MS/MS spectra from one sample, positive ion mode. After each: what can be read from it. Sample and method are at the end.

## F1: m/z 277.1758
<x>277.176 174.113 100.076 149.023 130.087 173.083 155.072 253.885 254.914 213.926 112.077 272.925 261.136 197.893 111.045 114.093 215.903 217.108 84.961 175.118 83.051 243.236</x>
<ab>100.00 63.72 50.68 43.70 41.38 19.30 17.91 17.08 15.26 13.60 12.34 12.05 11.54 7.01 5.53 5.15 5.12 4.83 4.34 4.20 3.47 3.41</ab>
<annotation>"precursor" "C8H16NO3+" "C5H10NO+" "C8H5O3+" "C6H12NO2+" "C8H13O4+" "" "" "" "" "C6H10NO+" "" "" "" "C6H7O2+" "C6H12NO+" "" "C10H17O5+" "" "" "C5H7O+" ""</annotation>
Annotation: Best ion formula, uncertain: C12H25N2O5+. This spectrum alone may not be enough to confirm it. It comes off at 48 s.

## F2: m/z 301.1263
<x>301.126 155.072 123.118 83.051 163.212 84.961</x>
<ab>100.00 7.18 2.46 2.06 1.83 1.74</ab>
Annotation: Small ions: 123.118 C9H15+, 83.051 C5H7O+. Candidate ion formulas, none certain: C12H22NaO7+ (score 0.12, explains 68%). It comes off at 192 s.

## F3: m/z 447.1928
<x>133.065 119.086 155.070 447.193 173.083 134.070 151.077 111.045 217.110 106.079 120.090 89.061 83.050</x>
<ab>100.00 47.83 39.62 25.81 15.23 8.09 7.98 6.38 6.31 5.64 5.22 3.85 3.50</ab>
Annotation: Small ions: 111.045 C6H7O2+. Candidate ion formulas, none certain: C26H27N2O5+ (score 0.30, explains 100%). It comes off at 271 s.

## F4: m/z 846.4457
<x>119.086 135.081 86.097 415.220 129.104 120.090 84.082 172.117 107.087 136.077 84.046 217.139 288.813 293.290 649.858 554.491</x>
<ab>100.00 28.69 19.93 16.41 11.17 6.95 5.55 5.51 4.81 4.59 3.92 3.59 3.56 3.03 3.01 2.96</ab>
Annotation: Small ions: 129.104 C6H13N2O+, 86.097 C5H12N+, 84.082 C5H10N+. It comes off at 322 s.

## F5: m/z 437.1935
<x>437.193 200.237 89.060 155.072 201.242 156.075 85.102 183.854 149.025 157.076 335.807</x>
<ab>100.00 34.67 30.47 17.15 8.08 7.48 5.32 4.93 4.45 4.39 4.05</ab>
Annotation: Small ions: 89.060 C4H9O2+, 85.102 C6H13+. It comes off at 381 s.

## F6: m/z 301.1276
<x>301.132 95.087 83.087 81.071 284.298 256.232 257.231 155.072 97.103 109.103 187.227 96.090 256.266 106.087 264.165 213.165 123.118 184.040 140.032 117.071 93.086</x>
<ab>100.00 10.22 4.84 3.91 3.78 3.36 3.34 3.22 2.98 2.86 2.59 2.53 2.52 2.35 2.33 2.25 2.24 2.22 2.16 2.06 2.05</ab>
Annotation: Small ions: 123.118 C9H15+, 117.071 C9H9+, 109.103 C8H13+, 106.087 C4H12NO2+, 97.103 C7H13+, 95.087 C7H11+, 83.087 C6H11+, 81.071 C6H9+. It comes off at 451 s.

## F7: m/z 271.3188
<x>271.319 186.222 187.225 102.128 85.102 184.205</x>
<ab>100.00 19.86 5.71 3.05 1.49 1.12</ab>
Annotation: Best ion formula, uncertain: C18H40N+. The selected precursor is its M+1 isotope peak. It comes off at 486 s.

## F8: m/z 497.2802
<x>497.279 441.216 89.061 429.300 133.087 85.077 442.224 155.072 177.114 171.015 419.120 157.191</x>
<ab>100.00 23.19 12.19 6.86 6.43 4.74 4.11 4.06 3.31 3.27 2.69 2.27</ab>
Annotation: Best ion formula, uncertain: C28H43NaO4P+. Another ion of the same compound would help confirm this. It comes off at 533 s.

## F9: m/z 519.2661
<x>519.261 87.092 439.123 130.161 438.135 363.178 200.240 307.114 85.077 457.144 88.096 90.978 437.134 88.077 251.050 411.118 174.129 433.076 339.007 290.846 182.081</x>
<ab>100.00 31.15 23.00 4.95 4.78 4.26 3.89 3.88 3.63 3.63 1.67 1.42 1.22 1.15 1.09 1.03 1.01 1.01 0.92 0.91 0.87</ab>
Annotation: Small ions: 130.161 C8H20N+, 87.092 C4H11N2+, 85.077 C4H9N2+. It comes off at 534 s.

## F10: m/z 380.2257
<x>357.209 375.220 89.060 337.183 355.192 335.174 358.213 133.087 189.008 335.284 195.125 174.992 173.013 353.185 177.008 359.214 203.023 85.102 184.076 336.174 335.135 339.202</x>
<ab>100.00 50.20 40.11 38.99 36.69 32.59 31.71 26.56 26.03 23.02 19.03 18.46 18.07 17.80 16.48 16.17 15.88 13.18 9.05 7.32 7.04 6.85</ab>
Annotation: Small ions: 89.060 C4H9O2+, 85.102 C6H13+. It comes off at 539 s.

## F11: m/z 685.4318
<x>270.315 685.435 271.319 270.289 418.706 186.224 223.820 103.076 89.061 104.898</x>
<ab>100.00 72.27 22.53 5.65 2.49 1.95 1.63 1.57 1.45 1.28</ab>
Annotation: Best ion formula, uncertain: C42H63NaO4P+. Another ion of the same compound would help confirm this. Much of the strong signal is not assigned to this ion. It comes off at 548 s.

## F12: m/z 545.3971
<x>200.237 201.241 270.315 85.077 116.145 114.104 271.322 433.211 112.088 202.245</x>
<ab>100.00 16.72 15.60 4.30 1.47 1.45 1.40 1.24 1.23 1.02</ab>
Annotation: Candidate ion formulas, none certain: C32H53N2O5+ (score 0.12, explains 73%). It comes off at 568 s.

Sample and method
Organism: Homo sapiens
MS platform: Q Exactive
Study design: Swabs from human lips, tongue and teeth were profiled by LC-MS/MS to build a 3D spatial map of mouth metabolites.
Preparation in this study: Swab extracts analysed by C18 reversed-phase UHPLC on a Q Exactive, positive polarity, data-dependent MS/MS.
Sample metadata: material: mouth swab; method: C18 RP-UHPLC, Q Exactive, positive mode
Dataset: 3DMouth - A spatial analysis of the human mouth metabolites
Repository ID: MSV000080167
